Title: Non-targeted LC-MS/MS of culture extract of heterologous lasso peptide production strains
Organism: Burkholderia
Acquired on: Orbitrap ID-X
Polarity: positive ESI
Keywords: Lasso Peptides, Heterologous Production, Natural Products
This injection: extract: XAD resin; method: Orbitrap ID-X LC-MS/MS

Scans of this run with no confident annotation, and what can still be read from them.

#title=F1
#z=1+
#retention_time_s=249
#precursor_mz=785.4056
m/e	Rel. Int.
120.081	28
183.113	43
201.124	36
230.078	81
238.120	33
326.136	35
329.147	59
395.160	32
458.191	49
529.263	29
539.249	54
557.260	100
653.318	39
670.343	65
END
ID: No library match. Formula: undetermined. By mass alone: 120.081 C8H10N+.

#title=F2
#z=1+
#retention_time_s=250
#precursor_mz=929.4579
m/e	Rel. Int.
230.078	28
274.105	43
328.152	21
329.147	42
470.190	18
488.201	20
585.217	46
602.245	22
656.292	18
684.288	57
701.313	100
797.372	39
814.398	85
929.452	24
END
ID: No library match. Formula: undetermined.

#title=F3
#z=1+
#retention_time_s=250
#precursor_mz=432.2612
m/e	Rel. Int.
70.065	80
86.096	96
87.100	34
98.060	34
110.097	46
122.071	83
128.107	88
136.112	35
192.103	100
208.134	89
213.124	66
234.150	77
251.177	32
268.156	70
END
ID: Ion formula probably C20H35N5NaO4+. Another ion of the same compound would help confirm this.
Assigned peaks: 70.065 C4H8N+; 86.096 C5H12N+; 98.060 C5H8NO+; 110.097 C7H12N+; 122.071 C6H8N3+; 128.107 C7H14NO+; 136.112 C9H14N+; 192.103 C11H14NO2+; 208.134 C12H18NO2+; 234.150 C14H20NO2+; 268.156 C15H21N2NaO+•

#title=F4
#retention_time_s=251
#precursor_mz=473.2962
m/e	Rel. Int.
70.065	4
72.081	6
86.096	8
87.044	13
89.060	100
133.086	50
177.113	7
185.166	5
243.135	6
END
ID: Ion formula probably C21H45O11+.
Assigned peaks: 87.044 C4H7O2+; 89.060 C4H9O2+; 177.113 C8H17O4+

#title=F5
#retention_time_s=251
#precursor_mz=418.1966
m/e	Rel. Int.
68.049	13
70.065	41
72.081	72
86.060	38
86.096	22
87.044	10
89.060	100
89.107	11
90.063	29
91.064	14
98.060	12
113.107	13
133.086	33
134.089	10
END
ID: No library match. Formula: undetermined. By mass alone: 113.107 C6H13N2+, 98.060 C5H8NO+, 89.107 C4H13N2+, 89.060 C4H9O2+, 87.044 C4H7O2+, 86.096 C5H12N+, 86.060 C4H8NO+, 72.081 C4H10N+, 70.065 C4H8N+, 68.049 C4H6N+.

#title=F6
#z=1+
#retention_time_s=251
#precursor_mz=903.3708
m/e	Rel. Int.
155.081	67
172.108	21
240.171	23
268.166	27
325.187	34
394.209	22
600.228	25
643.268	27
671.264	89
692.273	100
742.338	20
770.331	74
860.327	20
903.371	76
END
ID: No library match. Formula: undetermined. By mass alone: 172.108 C7H14N3O2+.

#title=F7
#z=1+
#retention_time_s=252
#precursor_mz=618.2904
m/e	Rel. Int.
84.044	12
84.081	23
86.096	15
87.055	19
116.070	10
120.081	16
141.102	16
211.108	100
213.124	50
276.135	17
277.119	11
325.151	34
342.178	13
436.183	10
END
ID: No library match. Formula: undetermined. By mass alone: 120.081 C8H10N+, 116.070 C5H10NO2+, 87.055 C3H7N2O+, 86.096 C5H12N+, 84.081 C5H10N+, 84.044 C4H6NO+.

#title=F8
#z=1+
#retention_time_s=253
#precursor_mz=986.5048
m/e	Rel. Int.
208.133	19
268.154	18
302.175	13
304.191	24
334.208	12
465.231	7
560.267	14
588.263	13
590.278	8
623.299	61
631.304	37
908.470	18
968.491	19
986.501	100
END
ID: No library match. Formula: undetermined. Mass differences fit H2O to 968.491.

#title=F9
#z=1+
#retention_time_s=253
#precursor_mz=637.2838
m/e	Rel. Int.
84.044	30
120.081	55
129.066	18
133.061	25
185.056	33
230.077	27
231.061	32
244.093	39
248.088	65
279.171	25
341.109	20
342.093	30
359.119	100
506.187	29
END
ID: Ion formula probably C28H41N6O11+.
Assigned peaks: 84.044 C4H6NO+; 120.081 C8H10N+; 129.066 C5H9N2O2+; 133.061 C4H9N2O3+; 185.056 C7H9N2O4+; 230.077 C8H12N3O5+; 231.061 C8H11N2O6+; 244.093 C9H14N3O5+; 248.088 C8H14N3O6+; 279.171 C15H23N2O3+; 342.093 C13H16N3O8+; 359.119 C13H19N4O8+; 506.187 C22H28N5O9+

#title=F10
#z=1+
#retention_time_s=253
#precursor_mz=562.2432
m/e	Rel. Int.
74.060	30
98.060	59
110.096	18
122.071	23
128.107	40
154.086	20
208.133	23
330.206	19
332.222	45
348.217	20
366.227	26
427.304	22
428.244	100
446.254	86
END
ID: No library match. Ranked ion formulas (unconfirmed): C30H37NNaO8+ (score 0.22, explains 88%). By mass alone: 122.071 C6H8N3+, 110.096 C7H12N+, 74.060 C3H8NO+.

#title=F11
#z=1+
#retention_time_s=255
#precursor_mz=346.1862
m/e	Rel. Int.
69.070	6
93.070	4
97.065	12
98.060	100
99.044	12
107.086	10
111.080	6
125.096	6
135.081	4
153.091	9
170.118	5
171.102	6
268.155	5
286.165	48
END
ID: Likely formula C16H27NO7 ([M+H]+, ion C16H28NO7+).
Assigned peaks: 69.070 C5H9+; 93.070 C7H9+; 97.065 C6H9O+; 98.060 C5H8NO+; 99.044 C5H7O2+; 107.086 C8H11+; 111.080 C7H11O+; 125.096 C8H13O+; 153.091 C9H13O2+; 170.118 C9H16NO2+; 171.102 C9H15O3+; 268.155 C14H22NO4+ loss of C2H6O3; 286.165 C14H24NO5+ loss of C2H4O2

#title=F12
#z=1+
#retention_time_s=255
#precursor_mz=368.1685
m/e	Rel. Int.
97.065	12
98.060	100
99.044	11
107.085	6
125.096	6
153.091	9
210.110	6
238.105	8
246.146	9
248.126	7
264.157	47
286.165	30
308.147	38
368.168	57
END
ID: Ion formula probably C16H27NNaO7+.
Assigned peaks: 97.065 C6H9O+; 98.060 C5H8NO+; 99.044 C5H7O2+; 107.085 C8H11+; 125.096 C8H13O+; 153.091 C9H13O2+; 210.110 C9H17NNaO3+; 238.105 C10H17NNaO4+; 246.146 C13H21NNaO2+; 248.126 C12H19NNaO3+; 264.157 C13H23NNaO3+; 286.165 C14H24NO5+ loss of C2H3NaO2; 308.147 C14H23NNaO5+ loss of C2H4O2; 368.168 C16H27NNaO7+ (precursor)

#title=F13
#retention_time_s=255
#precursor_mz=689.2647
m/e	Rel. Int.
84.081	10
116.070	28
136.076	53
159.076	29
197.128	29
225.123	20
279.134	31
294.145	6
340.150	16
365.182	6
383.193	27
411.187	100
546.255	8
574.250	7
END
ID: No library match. Formula: undetermined. By mass alone: 159.076 C6H11N2O3+, 136.076 C8H10NO+, 116.070 C5H10NO2+, 84.081 C5H10N+.

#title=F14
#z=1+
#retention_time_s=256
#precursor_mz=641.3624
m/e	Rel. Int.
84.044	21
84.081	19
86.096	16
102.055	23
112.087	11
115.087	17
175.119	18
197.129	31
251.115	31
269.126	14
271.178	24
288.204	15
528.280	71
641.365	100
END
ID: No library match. Formula: undetermined. By mass alone: 115.087 C5H11N2O+, 112.087 C5H10N3+, 102.055 C4H8NO2+, 86.096 C5H12N+, 84.081 C5H10N+, 84.044 C4H6NO+.

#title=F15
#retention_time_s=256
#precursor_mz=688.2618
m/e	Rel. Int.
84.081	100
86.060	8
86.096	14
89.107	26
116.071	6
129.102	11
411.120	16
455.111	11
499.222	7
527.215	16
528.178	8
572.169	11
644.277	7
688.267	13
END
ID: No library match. Formula: undetermined. By mass alone: 129.102 C6H13N2O+, 116.071 C5H10NO2+, 89.107 C4H13N2+, 86.096 C5H12N+, 86.060 C4H8NO+, 84.081 C5H10N+.
